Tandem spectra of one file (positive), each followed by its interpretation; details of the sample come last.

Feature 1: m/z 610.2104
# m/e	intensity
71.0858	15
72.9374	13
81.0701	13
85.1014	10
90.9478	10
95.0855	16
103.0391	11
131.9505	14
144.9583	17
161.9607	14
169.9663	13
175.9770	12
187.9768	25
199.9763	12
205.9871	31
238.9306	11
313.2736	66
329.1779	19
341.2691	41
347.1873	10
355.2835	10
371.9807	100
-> By mass alone: 103.0391 C4H7O3+, 95.0855 C7H11+, 85.1014 C6H13+, 81.0701 C6H9+, 71.0858 C5H11+. It comes off at 6.8 min.

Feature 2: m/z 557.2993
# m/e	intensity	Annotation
71.0858	29	C5H11+
81.0701	19	C6H9+
83.0857	14	C6H11+
85.1013	21	C6H13+
95.0856	35	C7H11+
97.1012	9	C7H13+
109.0285	3
109.1012	17	C8H13+
111.1166	2
123.1168	7	C9H15+
125.1323	2
137.1324	4
221.2263	2
239.2370	30	C16H31O+
257.2470	7	C16H33O2+
313.2737	100	C19H37O3+
-> Probably SQMG 16:0, C25H48O11S, as [M+H]+. It comes off at 6.8 min.

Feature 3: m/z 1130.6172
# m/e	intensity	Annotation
71.0859	16	C5H11+
81.0701	12	C6H9+
83.0857	9	C6H11+
85.1013	12	C6H13+
95.0856	19	C7H11+
97.1012	5	C7H13+
109.1012	9	C8H13+
123.1169	6	C9H15+
137.1322	4	C10H17+
239.2369	17	C16H31O+
257.2484	5	C16H33O2+
313.2737	100	C19H37O3+
331.2843	42	C19H39O4+
539.2868	4
-> Tentatively the lipid SQMG 16:0 (C25H48O11S, [2M+NH4]+). This ion alone may not settle the call. It comes off at 6.8 min.

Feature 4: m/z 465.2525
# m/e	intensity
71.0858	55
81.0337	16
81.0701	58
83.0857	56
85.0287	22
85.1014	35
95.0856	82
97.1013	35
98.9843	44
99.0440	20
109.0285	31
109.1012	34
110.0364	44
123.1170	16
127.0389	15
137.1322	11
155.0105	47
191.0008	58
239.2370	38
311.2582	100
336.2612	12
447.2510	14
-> By mass alone: 137.1322 C10H17+, 127.0389 C6H7O3+, 123.1170 C9H15+, 109.1012 C8H13+, 109.0285 C6H5O2+, 99.0440 C5H7O2+, 97.1013 C7H13+, 95.0856 C7H11+, 85.1014 C6H13+, 85.0287 C4H5O2+, 83.0857 C6H11+, 81.0701 C6H9+, 81.0337 C5H5O+, 71.0858 C5H11+. It comes off at 6.8 min.

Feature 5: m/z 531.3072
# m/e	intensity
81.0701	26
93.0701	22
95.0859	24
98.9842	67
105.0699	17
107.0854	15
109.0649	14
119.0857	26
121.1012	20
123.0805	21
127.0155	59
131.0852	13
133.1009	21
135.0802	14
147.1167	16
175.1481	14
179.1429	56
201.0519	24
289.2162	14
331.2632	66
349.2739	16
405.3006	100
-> Formula candidates: C27H48O8P+ (100% of fragment height). By mass alone: 147.1167 C11H15+, 135.0802 C9H11O+, 133.1009 C10H13+, 131.0852 C10H11+, 123.0805 C8H11O+, 119.0857 C9H11+, 109.0649 C7H9O+, 107.0854 C8H11+, 105.0699 C8H9+, 95.0859 C7H11+, 93.0701 C7H9+, 81.0701 C6H9+. It comes off at 6.8 min.

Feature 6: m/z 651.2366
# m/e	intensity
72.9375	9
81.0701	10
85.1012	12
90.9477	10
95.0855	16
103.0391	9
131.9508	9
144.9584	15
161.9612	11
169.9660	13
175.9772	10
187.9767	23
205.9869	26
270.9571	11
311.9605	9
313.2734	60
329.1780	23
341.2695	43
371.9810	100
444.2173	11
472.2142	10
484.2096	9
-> By mass alone: 103.0391 C4H7O3+, 95.0855 C7H11+, 85.1012 C6H13+, 81.0701 C6H9+. It comes off at 6.9 min.

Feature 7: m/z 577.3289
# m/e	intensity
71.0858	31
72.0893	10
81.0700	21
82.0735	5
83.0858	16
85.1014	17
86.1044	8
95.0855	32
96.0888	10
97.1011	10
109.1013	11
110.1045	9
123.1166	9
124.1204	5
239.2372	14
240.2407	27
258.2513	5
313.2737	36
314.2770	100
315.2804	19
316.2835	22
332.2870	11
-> By mass alone: 123.1166 C9H15+, 109.1013 C8H13+, 97.1011 C7H13+, 95.0855 C7H11+, 85.1014 C6H13+, 83.0858 C6H11+, 81.0700 C6H9+, 71.0858 C5H11+. It comes off at 6.9 min.

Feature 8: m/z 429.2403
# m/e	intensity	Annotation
79.0545	5	C6H7+
81.0701	8	C6H9+
93.0700	8	C7H9+
95.0856	6	C7H11+
105.0700	3
107.0856	7	C8H11+
109.1013	4
112.9999	84	CH6O4P+
119.0856	4
121.1012	6
131.0856	3
135.1169	6	C10H15+
145.1011	3
147.1172	3
149.1327	5	C11H17+
159.1167	4
161.1328	3
163.1480	3
169.0261	100	C4H10O5P+
173.1323	3
243.2106	8	C18H27+
261.2214	20	C18H29O+
-> Best ion formula, uncertain: C22H38O6P+. This ion alone may not settle the call. It comes off at 6.9 min.

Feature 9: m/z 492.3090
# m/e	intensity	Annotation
79.0544	9	C6H7+
81.0701	21	C6H9+
91.0542	7	C7H7+
93.0700	10	C7H9+
95.0855	22	C7H11+
105.0694	3
107.0854	11	C8H11+
109.1011	8	C8H13+
112.9998	19	CH6O4P+
119.0855	5	C9H11+
121.1011	8
131.0854	4
135.1165	6	C10H15+
147.1165	3
149.1326	3
169.0261	7	C4H10O5P+
169.8835	3
187.0367	6	C4H12O6P+
199.1003	3
243.2111	3
335.2582	100	C21H35O3+
338.2783	5
-> Best ion formula, uncertain: C24H47NO7P+. It comes off at 6.9 min.

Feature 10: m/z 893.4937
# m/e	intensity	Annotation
79.0544	11	C6H7+
81.0701	26	C6H9+
91.0542	8	C7H7+
93.0700	15	C7H9+
95.0856	25	C7H11+
105.0700	4
107.0857	11	C8H11+
109.1010	10	C8H13+
112.9997	21	CH6O4P+
117.0699	3
119.0856	4	C9H11+
121.1009	8
123.1169	4
131.0854	3
133.1013	4
135.1168	6	C10H15+
145.1016	3
147.1168	4
149.1329	3
169.0260	11	C4H10O5P+
261.2213	8	C18H29O+
335.2579	100	C21H35O3+
-> Best ion formula, uncertain: C44H79O14P2+. It comes off at 6.9 min.
Candidates for C22H39O7P [2M+H]+, with the chance of each: CCC=CCC=CCC=CCCCCCCCC(=O)OCC(O)COP(=O)(O)OC (in silico) (0.10); CCC=CCC=CCC=CCCCCCCCC(=O)OC(CO)COP(=O)(O)OC (in silico) (0.05); none of these (0.85)

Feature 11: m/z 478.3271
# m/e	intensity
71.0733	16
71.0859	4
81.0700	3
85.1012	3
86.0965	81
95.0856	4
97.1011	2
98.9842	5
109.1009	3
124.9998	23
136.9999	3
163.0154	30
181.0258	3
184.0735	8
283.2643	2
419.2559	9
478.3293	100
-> By mass alone: 95.0856 C7H11+, 86.0965 C5H12N+. It comes off at 7.0 min.

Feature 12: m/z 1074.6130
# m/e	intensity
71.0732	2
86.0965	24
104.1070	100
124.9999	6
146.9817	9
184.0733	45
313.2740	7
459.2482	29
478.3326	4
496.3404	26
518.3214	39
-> By mass alone: 104.1070 C5H14NO+, 86.0965 C5H12N+. Commonly read as 104.1070 (choline), though other structures fit. It comes off at 7.0 min.

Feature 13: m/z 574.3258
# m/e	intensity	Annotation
71.0858	19	C5H11+
81.0701	13	C6H9+
83.0857	10	C6H11+
85.1013	16	C6H13+
95.0856	22	C7H11+
97.1013	7	C7H13+
109.0286	3
109.1013	12	C8H13+
123.1169	5	C9H15+
137.1323	2
239.2371	23	C16H31O+
257.2474	5	C16H33O2+
313.2737	100	C19H37O3+
331.2846	12	C19H39O4+
539.2865	3
-> Tentatively the lipid SQMG 16:0 (C25H48O11S, [M+NH4]+). It comes off at 7.0 min.

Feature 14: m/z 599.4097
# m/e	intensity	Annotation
93.0699	39	C7H9+
105.0699	39	C8H9+
107.0855	42	C8H11+
119.0855	44	C9H11+
121.1012	51
131.0853	24	C10H11+
133.1015	21	C10H13+
143.0855	33	C11H11+
145.1010	34	C11H13+
147.0803	27	C10H11O+
149.0963	25	C10H13O+
157.1012	48	C12H13+
159.1167	24	C12H15+
165.0907	36	C10H13O2+
167.1065	23	C10H15O2+
169.1011	25	C13H13+
171.1167	30	C13H15+
183.1170	27	C14H15+
221.1538	53	C14H21O2+
233.1534	58	C15H21O2+
507.3471	92	C33H47O4+
599.4095	100	C40H55O4+ (precursor)
-> Best ion formula, uncertain: C40H55O4+. It comes off at 7.1 min.

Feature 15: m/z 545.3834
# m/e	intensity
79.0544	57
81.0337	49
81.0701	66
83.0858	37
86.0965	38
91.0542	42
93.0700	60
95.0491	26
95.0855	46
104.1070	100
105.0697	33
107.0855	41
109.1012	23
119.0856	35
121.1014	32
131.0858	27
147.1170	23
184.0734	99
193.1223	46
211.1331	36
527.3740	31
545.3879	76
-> By mass alone: 147.1170 C11H15+, 131.0858 C10H11+, 119.0856 C9H11+, 109.1012 C8H13+, 107.0855 C8H11+, 105.0697 C8H9+, 104.1070 C5H14NO+, 95.0855 C7H11+, 95.0491 C6H7O+, 93.0700 C7H9+, 91.0542 C7H7+, 86.0965 C5H12N+, 83.0858 C6H11+, 81.0701 C6H9+, 81.0337 C5H5O+, 79.0544 C6H7+. Commonly read as 104.1070 (choline), 91.0542 (benzyl or tropylium), though other structures fit. It comes off at 7.1 min.

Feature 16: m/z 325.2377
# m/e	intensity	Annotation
79.0543	45	C6H7+
81.0701	91	C6H9+
91.0541	21	C7H7+
93.0700	77	C7H9+
95.0856	74	C7H11+
105.0700	26	C8H9+
107.0856	50	C8H11+
109.1012	45	C8H13+
119.0853	22	C9H11+
121.1014	66
123.1167	31	C9H15+
131.0854	25	C10H11+
133.1013	27	C10H13+
135.1169	66	C10H15+
147.1168	24	C11H15+
149.1324	43	C11H17+
159.1171	29	C12H15+
173.1329	26	C13H17+
205.1941	18
215.1796	75	C16H23+
233.1903	100	C16H25O+
325.2377	35	C19H33O4+ (precursor)
-> Probably MG 16:3, C19H32O4, as [M+H]+. It comes off at 7.2 min.

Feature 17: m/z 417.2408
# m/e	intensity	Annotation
79.0544	9	C6H7+
81.0701	44	C6H9+
91.0544	8	C7H7+
93.0700	13	C7H9+
95.0856	49	C7H11+
98.9842	64	H4O4P+
107.0855	11	C8H11+
109.1013	30	C8H13+
119.0856	11	C9H11+
121.1012	11
123.1167	14	C9H15+
133.1010	11	C10H13+
135.1172	8	C10H15+
137.1329	10	C10H17+
147.1165	7	C11H15+
149.1325	8	C11H17+
151.1482	7	C11H19+
155.0104	100	C3H8O5P+
161.1327	9	C12H17+
163.1485	7	C12H19+
245.2264	20	C18H29+
263.2368	51	C18H31O+
-> Best ion formula, uncertain: C21H38O6P+. It comes off at 7.2 min.
Candidates for C21H37O6P [M+H]+, with the chance of each: CPA(18:2(9Z,12Z)/0:0), CCCCCC=CCC=CCCCCCCCC(=O)OCC1COP(=O)(O)O1 (0.43); none of these (0.57)

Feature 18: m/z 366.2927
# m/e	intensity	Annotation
91.0543	98	C7H7+
106.0958	3
119.0856	38	C9H11+
238.2533	42	C16H32N+
274.2307	4
292.9197	3
330.3156	76	C23H40N+
366.2926	100	C23H41ClN+ (precursor)
-> Ion C23H41ClN+, likely [M+H]+ of C23H40ClN; structure open. It comes off at 7.2 min.

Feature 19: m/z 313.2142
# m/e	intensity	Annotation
71.0859	100	C5H11+
79.0542	5	C6H7+
81.0701	62	C6H9+
83.0857	44	C6H11+
85.1014	69	C6H13+
89.0595	14
93.0699	8	C7H9+
95.0856	80	C7H11+
97.1014	23	C7H13+
103.0754	10	C5H11O2+
109.1013	41	C8H13+
121.1011	6
123.1169	18	C9H15+
136.1349	4
137.1324	7	C10H17+
151.1483	5	C11H19+
190.9938	4
239.2367	10
248.8998	5
257.2483	24
258.8079	4
313.2120	100	C16H29N2O4+ (precursor)
-> Best ion formula, uncertain: C16H29N2O4+. It comes off at 7.2 min.

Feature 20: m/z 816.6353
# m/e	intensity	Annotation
70.0656	12	C4H8N+
71.0859	8	C5H11+
79.0544	7	C6H7+
81.0700	19	C6H9+
83.0854	6	C6H11+
85.1014	9	C6H13+
93.0701	7	C7H9+
95.0856	11	C7H11+
105.0701	14	C8H9+
109.1015	6	C8H13+
114.0913	9	C6H12NO+
124.1122	7	C8H14N+
126.1280	6	C8H16N+
138.8297	6
145.1011	7	C11H13+
147.1173	13	C11H15+
159.1177	11	C12H15+
161.1322	29	C12H17+
173.1331	6	C13H17+
255.2117	9	C19H27+
624.3873	6
816.6351	100	C49H86NO8+ (precursor)
-> Best ion formula, uncertain: C49H86NO8+. It comes off at 7.3 min.

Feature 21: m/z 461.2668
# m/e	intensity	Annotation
79.0545	17	C6H7+
81.0701	43	C6H9+
91.0543	11	C7H7+
93.0700	23	C7H9+
95.0856	38	C7H11+
98.9842	54	H4O4P+
105.0699	9	C8H9+
107.0855	17	C8H11+
109.1013	19	C8H13+
119.0856	12	C9H11+
121.1012	14
123.1168	9	C9H15+
127.0155	26	C2H8O4P+
131.0856	7	C10H11+
133.1013	8	C10H13+
135.1169	11	C10H15+
149.1323	8	C11H17+
155.0105	12	C3H8O5P+
183.0417	19	C5H12O5P+
201.0525	8	C5H14O6P+
261.2217	15	C18H29O+
335.2582	100	C21H35O3+
-> Tentatively CCC=CCC=CCC=CCCCCCCCC(=O)OCC(O)COP(=O)(O)OCC or a related isomer (C23H41O7P, [M+H]+). Class: Glycerophospholipids. It comes off at 7.3 min.
Candidates for C23H41O7P [M+H]+, with the chance of each: CCC=CCC=CCC=CCCCCCCCC(=O)OCC(O)COP(=O)(O)OCC (0.26); CCC=CCC=CCC=CCCCCCCCC(=O)OC(CO)COP(=O)(O)OCC (in silico) (0.04); none of these (0.70)

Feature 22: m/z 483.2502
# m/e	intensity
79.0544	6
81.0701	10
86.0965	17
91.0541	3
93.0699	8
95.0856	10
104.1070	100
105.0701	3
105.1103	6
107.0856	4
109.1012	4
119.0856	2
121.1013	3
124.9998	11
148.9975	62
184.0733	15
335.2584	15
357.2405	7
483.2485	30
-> By mass alone: 104.1070 C5H14NO+, 95.0856 C7H11+, 93.0699 C7H9+, 86.0965 C5H12N+, 81.0701 C6H9+, 79.0544 C6H7+. Commonly read as 104.1070 (choline), though other structures fit. It comes off at 7.3 min.

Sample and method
The study covers: Homo sapiens, Solanum lycopersicum
MS platform: Q Exactive
Preparation in this study: Extraction in 70/30 MeOH/water, Oasis HLB SPE, resuspended with amitriptyline internal standard. UHPLC Kinetex C18 or C18 polar column, water/acetonitrile with formic acid, Q Exactive positive mode, data-dependent MS2.
This injection: group: mixture percent fecal 1_fecal 2_tomato_serum: 0_0_75_25; extract: 70/30 methanol/water, SPE; material: mixture of extracts; method: C18-polar chromatography, positive mode, Q Exactive
Study: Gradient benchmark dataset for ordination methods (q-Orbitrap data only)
